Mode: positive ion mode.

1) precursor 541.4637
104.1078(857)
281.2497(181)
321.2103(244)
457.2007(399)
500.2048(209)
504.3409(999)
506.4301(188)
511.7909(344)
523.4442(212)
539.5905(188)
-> Neutral losses: H2O + NH3 to 506.4301. Low-mass fragments fit 104.1078 C5H14NO+. Possible markers: 104.1078 (choline). Formula: undetermined. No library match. tR 1.8 min.

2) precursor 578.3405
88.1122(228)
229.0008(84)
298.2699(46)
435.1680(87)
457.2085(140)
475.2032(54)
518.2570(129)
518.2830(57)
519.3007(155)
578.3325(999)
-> Low-mass fragments fit 88.1122 C5H14N+. Formula: undetermined. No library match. tR 1.9 min.

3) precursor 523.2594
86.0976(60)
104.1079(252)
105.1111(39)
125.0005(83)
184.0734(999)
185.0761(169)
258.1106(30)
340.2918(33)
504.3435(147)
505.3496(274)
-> Low-mass fragments fit 104.1079 C5H14NO+, 86.0976 C5H12N+. Possible markers: 104.1079 (choline). Formula: undetermined. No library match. tR 1.9 min.

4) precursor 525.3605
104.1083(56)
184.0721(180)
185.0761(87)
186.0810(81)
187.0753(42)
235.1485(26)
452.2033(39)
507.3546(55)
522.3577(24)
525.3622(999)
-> Neutral losses: H2O to 507.3546. Low-mass fragments fit 104.1083 C5H14NO+. Possible markers: 104.1083 (choline). Formula: undetermined. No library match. tR 1.9 min.

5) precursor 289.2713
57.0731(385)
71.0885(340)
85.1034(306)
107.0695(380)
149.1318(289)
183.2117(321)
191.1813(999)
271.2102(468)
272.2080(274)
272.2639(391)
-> Ion formula probably C17H37O3+. A better scan would help confirm this. tR 2.1 min.

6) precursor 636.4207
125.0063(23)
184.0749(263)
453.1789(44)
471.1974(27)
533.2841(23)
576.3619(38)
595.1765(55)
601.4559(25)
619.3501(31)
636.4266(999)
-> Ion formula probably C32H63NO9P+. tR 2.2 min.

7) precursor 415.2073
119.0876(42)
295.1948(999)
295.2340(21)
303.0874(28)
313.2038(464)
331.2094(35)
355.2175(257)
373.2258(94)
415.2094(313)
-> Ion formula probably C22H32NaO6+. A better scan would help confirm this. Some main peaks are unassigned, so the spectrum may be mixed. tR 2.2 min.

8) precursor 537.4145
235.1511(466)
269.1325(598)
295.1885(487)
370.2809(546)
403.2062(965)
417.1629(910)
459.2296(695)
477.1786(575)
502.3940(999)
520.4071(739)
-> Formula: undetermined. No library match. tR 2.3 min.

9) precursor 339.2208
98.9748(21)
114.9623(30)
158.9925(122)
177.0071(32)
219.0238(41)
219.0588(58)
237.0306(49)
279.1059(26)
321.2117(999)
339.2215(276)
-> Neutral losses: H2O to 321.2117. Formula candidates: C13H31N4O6+, score 0.19. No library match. tR 2.5 min.

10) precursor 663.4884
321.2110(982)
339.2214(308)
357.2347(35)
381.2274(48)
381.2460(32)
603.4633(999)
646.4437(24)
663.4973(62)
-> Formula candidates: C36H68N2NaO7+, score 0.09. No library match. tR 2.6 min.

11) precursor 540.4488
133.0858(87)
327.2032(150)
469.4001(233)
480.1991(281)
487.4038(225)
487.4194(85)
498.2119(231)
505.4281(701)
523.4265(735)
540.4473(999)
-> Neutral losses: NH3 to 523.4265. Ion formula probably C29H58N5O4+. This spectrum alone may not be enough to confirm it. tR 2.6 min.

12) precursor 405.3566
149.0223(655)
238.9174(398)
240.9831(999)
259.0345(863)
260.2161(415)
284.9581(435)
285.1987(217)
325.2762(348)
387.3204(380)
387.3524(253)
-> Ion formula probably C23H49O5+. Another ion of the same compound would help confirm this. tR 2.9 min.

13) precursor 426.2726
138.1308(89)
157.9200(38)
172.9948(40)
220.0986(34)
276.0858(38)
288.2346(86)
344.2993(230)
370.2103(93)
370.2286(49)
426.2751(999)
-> Neutral losses: C4H8 to 370.2103. Formula: undetermined. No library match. tR 2.9 min.

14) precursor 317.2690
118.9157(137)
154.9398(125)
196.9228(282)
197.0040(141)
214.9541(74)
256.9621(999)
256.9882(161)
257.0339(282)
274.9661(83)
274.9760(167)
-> Ion formula C18H37O4+; adduct and structure open. A better scan would help confirm this. Some main peaks are unassigned, so the spectrum may be mixed. tR 3.1 min.

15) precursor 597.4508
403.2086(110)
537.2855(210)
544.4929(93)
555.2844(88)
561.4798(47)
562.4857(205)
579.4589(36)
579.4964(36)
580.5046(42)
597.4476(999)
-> Ion formula probably C36H62NaO5+. Another ion of the same compound would help confirm this. tR 3.1 min.

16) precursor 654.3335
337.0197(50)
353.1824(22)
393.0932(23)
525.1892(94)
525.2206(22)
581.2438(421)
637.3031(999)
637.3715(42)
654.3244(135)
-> Ion formula probably C33H54NO8P2+. tR 3.2 min.

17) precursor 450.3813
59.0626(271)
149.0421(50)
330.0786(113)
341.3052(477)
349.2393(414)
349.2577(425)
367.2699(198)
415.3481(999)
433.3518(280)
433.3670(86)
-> Neutral losses: H2O + NH3 to 415.3481. Ion formula probably C24H52NO6+. A better scan would help confirm this. tR 3.4 min.

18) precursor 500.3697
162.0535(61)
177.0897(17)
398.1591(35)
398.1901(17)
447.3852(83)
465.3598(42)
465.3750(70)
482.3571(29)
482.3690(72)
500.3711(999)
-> Ion formula C29H51NNaO4+; adduct and structure open. Another ion of the same compound would help confirm this. tR 3.4 min.

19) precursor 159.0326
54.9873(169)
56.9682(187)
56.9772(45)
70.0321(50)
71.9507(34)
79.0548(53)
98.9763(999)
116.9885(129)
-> Reads as inorganic or metal-containing ion. tR 3.5 min.

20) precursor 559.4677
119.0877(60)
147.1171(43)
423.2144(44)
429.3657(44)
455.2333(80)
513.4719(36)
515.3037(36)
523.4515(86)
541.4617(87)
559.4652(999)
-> Neutral losses: H2O to 541.4617, 2 H2O to 523.4515. Low-mass fragments fit 147.1171 C11H15+. Formula: undetermined. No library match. tR 3.5 min.

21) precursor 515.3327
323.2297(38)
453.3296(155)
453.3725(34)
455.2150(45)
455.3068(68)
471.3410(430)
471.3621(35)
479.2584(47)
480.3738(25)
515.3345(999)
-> Ion formula probably C29H48NaO6+. A better scan would help confirm this. tR 3.6 min.

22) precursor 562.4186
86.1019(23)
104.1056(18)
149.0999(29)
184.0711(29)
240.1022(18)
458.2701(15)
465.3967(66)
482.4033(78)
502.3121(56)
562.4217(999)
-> Ion formula probably C30H61NO6P+. A better scan would help confirm this. tR 3.8 min.

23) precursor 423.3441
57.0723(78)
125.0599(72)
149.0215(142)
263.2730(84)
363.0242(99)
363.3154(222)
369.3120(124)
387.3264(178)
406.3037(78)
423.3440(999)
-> Neutral losses: 2 H2O to 387.3264. Formula: undetermined. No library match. tR 4.0 min.

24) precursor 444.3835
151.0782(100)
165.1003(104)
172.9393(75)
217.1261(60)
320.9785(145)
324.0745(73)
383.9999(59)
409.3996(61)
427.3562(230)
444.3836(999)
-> Ion formula probably C29H50NO2+. tR 4.1 min.

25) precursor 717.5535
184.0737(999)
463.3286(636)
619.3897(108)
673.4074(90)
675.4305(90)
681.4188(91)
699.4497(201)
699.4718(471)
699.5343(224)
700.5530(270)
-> Probably SM 34:2;O3, C39H77N2O7P, as [M+H]+. tR 4.4 min.

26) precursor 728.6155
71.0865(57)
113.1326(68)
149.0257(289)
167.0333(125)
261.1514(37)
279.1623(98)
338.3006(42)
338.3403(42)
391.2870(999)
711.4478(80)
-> Low-mass fragments fit 113.1326 C8H17+, 71.0865 C5H11+. Formula candidates: C46H82NO5+, score 0.40. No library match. tR 4.6 min.

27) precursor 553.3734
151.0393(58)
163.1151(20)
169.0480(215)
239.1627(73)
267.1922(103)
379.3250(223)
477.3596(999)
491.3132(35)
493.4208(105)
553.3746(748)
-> Ion formula probably C31H53O8+. Another ion of the same compound would help confirm this. tR 4.6 min.

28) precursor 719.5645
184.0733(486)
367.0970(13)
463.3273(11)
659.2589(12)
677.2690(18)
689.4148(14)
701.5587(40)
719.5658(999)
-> C39H80N2O7P+; most likely C39H79N2O7P as [M+H]+. No structure assigned. tR 4.8 min.

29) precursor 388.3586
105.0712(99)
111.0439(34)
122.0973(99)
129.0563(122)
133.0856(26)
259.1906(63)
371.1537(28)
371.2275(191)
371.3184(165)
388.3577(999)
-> Low-mass fragments fit 122.0973 C8H12N+, 105.0712 C8H9+. Formula: undetermined. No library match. tR 4.9 min.

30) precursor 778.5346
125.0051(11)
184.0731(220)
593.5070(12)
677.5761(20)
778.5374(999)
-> C44H77NO8P+; most likely C44H76NO8P as [M+H]+. No structure assigned. tR 5.1 min.

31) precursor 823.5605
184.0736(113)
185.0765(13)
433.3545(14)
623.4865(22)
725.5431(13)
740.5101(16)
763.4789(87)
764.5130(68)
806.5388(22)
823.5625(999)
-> Neutral losses: NH3 to 806.5388. Ion formula probably C46H81NO9P+. What was isolated is the M+1 isotope of that ion. tR 5.4 min.

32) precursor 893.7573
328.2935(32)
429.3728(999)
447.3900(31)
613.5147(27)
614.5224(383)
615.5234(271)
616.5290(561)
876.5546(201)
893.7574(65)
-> Ion formula probably C58H101O6+. Another ion of the same compound would help confirm this. tR 5.6 min.

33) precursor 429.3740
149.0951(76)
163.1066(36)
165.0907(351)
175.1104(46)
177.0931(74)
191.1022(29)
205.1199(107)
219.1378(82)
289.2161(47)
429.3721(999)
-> Ion formula probably C29H49O2+. A better scan would help confirm this. tR 6.4 min.

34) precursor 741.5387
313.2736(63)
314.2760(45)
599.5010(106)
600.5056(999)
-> Formula candidates: C42H78O8P+, score 0.19. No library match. tR 6.4 min.

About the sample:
Source: Homo sapiens
Clinical group: metabolic syndrome
Time: visit 1
Material: plasma
Study: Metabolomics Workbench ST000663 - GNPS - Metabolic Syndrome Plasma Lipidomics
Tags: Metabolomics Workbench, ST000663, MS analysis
